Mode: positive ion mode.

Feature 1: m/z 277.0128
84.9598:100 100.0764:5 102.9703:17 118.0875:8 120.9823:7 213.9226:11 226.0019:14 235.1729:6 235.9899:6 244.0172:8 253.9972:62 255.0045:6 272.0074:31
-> Likely calcium adduct ion: CaC10H9N2O5+. Estimated probability 0.55. RT 49 s.

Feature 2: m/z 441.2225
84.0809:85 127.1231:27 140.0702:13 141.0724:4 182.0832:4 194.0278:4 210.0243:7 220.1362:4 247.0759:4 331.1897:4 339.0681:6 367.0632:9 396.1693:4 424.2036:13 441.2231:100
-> Small ions: 127.1231 C7H15N2+, 84.0809 C5H10N+. Possible markers: 84.0809 (lysine or pipecolate immonium). No confident formula. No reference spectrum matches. RT 49 s.

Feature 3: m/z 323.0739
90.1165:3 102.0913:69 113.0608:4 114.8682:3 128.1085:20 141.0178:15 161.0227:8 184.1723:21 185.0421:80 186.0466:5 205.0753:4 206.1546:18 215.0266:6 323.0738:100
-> Ion formula C13H16NaO8+; adduct and structure open. A better scan would help confirm this. RT 50 s.

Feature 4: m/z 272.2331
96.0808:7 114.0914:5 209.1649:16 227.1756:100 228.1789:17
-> Mass differences fit C2H7N to 227.1756. Small ions: 96.0808 C6H10N+. Candidate ion formulas, none certain: C14H30N3O2+ 0.38. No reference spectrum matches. RT 51 s.

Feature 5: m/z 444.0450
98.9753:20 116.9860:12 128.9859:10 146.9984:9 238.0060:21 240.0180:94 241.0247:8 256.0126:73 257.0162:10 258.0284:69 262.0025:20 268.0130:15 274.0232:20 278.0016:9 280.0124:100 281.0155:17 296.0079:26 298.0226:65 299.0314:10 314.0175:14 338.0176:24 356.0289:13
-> Reads as metal adduct ion. Estimated probability 0.55. RT 51 s.

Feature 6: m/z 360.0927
85.0285:5[C4H5O2+] 96.0444:6[C5H6NO+] 136.0394:4[C7H6NO2+] 152.0343:52[C7H6NO3+] 153.0379:5 164.0343:34[C8H6NO3+] 180.0292:100[C8H6NO4+] 181.0327:10 182.0451:11[C8H8NO4+] 198.0397:13[C8H8NO5+]
-> Tentatively TRIBOA-glucoside, O=C1C(OC2OC(CO)C(O)C(O)C2O)Oc2cc(O)ccc2N1O or a related isomer (C14H17NO10, [M+H]+). Estimated probability 0.54. RT 52 s.
Candidates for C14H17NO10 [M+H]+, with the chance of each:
  TRIBOA-glucoside, O=C1C(OC2OC(CO)C(O)C(O)C2O)Oc2cc(O)ccc2N1O 54%
  other 46%

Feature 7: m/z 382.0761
169.0470:6[C6H10NaO4+] 185.0422:100[C6H10NaO5+] 186.0490:7 203.0526:30[C6H12NaO6+] 231.0477:44[C7H12NaO7+] 300.0292:4 308.0340:5 336.0298:6 365.0725:7 382.0757:33[C14H17NNaO10+ (precursor)]
-> C14H17NNaO10+; most likely C14H17NO10 as [M+Na]+. No structure assigned. Another ion of the same compound would help confirm this. Estimated probability 0.81. RT 52 s.

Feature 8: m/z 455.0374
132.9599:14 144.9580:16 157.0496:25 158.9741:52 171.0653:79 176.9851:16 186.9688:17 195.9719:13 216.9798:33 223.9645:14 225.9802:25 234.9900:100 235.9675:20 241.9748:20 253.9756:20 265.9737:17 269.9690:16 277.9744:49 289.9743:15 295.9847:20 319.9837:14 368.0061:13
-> Reads as inorganic or metal-containing ion. Estimated probability 0.80. RT 52 s.

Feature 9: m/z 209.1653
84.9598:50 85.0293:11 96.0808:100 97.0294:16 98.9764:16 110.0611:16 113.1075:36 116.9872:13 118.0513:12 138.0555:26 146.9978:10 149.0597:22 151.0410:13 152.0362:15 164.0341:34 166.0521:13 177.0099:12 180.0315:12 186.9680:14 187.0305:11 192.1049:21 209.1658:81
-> Ion formula C12H21N2O+; adduct and structure open. Another ion of the same compound would help confirm this. Much of the strong signal is not assigned to this ion. RT 53 s.

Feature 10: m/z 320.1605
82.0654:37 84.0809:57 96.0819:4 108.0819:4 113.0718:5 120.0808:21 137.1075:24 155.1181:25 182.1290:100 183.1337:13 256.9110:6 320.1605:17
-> Candidate ion formulas, none certain: C16H22N3O4+ 0.59. If C16H22N3O4+: fragment formulas: 182.1290 C9H16N3O+, 155.1181 C8H15N2O+, 137.1075 C8H13N2+, 120.0808 C8H10N+, 113.0718 C5H9N2O+, 84.0809 C5H10N+, 82.0654 C5H8N+. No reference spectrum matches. RT 56 s.

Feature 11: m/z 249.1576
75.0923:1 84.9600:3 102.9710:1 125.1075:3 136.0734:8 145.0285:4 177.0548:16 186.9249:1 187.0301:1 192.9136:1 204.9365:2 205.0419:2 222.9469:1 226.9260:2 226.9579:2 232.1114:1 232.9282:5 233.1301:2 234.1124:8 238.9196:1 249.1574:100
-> Best ion formula, uncertain: C12H22N2NaO2+. A better scan would help confirm this. RT 57 s.

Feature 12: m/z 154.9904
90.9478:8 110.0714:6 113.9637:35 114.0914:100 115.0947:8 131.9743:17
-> Likely iron adduct ion: FeC4H7N2O+. A better scan would help confirm this. Estimated probability 0.94. RT 60 s.

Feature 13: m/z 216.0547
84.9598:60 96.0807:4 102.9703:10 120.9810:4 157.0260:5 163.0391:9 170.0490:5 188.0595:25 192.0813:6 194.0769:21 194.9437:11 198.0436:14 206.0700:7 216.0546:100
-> Likely calcium adduct ion: CaC8H13N2ONa+. Estimated probability 0.62. RT 61 s.

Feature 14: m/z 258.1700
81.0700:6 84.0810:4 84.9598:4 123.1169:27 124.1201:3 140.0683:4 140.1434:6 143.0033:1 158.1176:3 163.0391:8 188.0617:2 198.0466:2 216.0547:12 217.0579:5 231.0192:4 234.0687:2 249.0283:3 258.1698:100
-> Ion formula C13H24NO4+; adduct and structure open. A better scan would help confirm this. RT 61 s.

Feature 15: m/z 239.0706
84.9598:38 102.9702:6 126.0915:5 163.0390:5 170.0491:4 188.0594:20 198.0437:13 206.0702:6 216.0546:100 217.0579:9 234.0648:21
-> Likely calcium adduct ion: CaC9H15N2O3+. Estimated probability 0.63. RT 61 s.

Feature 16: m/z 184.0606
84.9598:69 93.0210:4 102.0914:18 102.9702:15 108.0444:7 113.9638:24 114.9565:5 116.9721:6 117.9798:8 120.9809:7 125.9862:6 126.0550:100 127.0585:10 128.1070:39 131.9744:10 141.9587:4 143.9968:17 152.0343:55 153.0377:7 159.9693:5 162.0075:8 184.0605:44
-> C8H10NO4+; most likely C8H9NO4 as [M+H]+. No structure assigned. RT 62 s.

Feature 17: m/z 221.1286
119.0492:8[C8H7O+] 121.0648:5[C8H9O+] 147.0441:79[C9H7O2+ (C3H10N2 lost)] 148.0474:9 150.0913:6[C9H12NO+ (C3H5NO lost)] 163.0390:4 175.0865:7[C10H11N2O+ (C2H6O lost)] 178.1227:5[C11H16NO+ (HNCO lost)] 204.1020:100[C12H14NO2+ (NH3 lost)] 205.1054:18 221.1290:6[C12H17N2O2+ (precursor)]
-> [M+H]+ of C12H16N2O2; best candidate, uncertain: N-(3-aminopropyl)-3-(4-hydroxyphenyl)prop-2-enimidic acid, NCCCNC(=O)C=Cc1ccc(O)cc1. Estimated probability 0.68. RT 63 s.
Candidates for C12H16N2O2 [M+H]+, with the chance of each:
  N-(3-aminopropyl)-3-(4-hydroxyphenyl)prop-2-enimidic acid, NCCCNC(=O)C=Cc1ccc(O)cc1 68%
  other 32%

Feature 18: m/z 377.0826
136.0752:23 140.0704:7 145.0301:6 147.0441:20[C9H7O2+] 152.0366:7 163.0390:40[C9H7O3+] 169.0285:10 180.0292:100 181.0326:11 185.0208:19[C9H6NaO3+] 197.0427:11[C7H10NaO5+] 198.0403:17 215.0526:53[C7H12NaO6+] 233.0268:30[C6H10NaO8+] 249.0648:10 359.0734:12[C16H16NaO8+ (H2O lost)] 377.0844:75[C16H18NaO9+ (precursor)]
-> Best ion formula, uncertain: C16H18NaO9+. Estimated probability 0.83. RT 64 s.

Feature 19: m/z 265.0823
89.1082:3 100.0405:6 136.0734:60 137.0780:3 138.0562:3 145.0304:15 147.0459:6 152.0572:12[C7H8N2O2+•] 166.0500:60[C8H8NO3+ (C4H5NO2 lost)] 167.0555:6 177.0547:64[C10H9O3+ (C2H4N2O2 lost)] 178.0604:9 183.1129:9 204.1023:13 220.9074:4 221.0959:6 237.9111:5 265.0817:100[C12H13N2O5+ (precursor)]
-> Best ion formula, uncertain: C12H13N2O5+. A better scan would help confirm this. Estimated probability 0.81. RT 64 s.

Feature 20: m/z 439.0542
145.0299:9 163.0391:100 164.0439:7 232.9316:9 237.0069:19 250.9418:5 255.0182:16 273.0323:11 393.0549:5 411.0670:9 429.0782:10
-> Likely calcium adduct ion: CaC17H19O11+. Estimated probability 0.75. RT 64 s.

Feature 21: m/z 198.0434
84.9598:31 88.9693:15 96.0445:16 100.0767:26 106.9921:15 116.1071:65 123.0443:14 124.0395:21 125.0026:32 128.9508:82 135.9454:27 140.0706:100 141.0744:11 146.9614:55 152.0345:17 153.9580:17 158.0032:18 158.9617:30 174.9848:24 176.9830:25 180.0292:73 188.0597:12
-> Small ions: 100.0767 C5H10NO+. No confident formula. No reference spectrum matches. RT 65 s.

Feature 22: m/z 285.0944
84.9605:7 86.0973:5 117.0534:3 120.9418:3 123.0428:14 133.0434:3 139.0631:4 166.0515:4 171.0125:3 182.0069:4 185.0420:51[C6H10NaO5+] 199.0399:13 203.1939:3 219.0239:3 240.9129:7 261.0571:5 262.9303:4 285.0942:100[C11H18NaO7+ (precursor)]
-> Best ion formula, uncertain: C11H18NaO7+. A better scan would help confirm this. Estimated probability 0.88. RT 67 s.

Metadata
Organism: Zea mays
Instrument: Q-Exactive
Preparation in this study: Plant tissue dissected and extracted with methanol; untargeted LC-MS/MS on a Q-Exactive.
Extract: methanol
Treatment: untreated control
Material: corn plant tissue
Study: Corn-Bacillus Interaction V
MassIVE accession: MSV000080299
